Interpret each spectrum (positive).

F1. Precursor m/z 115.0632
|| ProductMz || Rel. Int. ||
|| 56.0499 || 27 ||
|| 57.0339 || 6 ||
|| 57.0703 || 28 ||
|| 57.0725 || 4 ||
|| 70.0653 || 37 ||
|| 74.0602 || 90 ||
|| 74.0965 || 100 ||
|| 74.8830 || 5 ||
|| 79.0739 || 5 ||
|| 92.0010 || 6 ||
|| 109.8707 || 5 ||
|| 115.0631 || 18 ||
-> Small ions: 74.0602 C3H8NO+, 70.0653 C4H8N+, 57.0703 C4H9+, 57.0339 C3H5O+, 56.0499 C3H6N+. Often a marker: 70.0653 (proline immonium); isomers are possible. No confident formula. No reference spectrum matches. The spectrum may be mixed. Eluted at 21.8 min. Collision energy 53.

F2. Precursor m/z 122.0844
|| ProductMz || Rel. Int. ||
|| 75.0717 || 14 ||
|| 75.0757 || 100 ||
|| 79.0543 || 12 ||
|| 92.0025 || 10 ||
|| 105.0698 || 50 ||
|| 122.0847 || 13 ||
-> Small ions: 79.0543 C6H7+. No confident formula. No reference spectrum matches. The spectrum may be mixed. Eluted at 21.8 min. Collision energy 53.

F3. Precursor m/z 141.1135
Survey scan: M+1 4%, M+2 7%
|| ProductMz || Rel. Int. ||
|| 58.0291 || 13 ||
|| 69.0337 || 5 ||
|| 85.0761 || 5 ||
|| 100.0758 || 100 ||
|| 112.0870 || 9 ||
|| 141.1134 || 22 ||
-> Ion formula C6H13N4+; adduct and structure open. Eluted at 21.8 min. Collision energy 53.

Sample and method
Sample origin: Mus musculus
Acquired on: Thermo Q Exactive Orbitrap
Treatment: intracerebroventricular leptin
Material: duodenum intestinal content
Dose: 3 µg per mouse
Time: 4 h after injection
Sample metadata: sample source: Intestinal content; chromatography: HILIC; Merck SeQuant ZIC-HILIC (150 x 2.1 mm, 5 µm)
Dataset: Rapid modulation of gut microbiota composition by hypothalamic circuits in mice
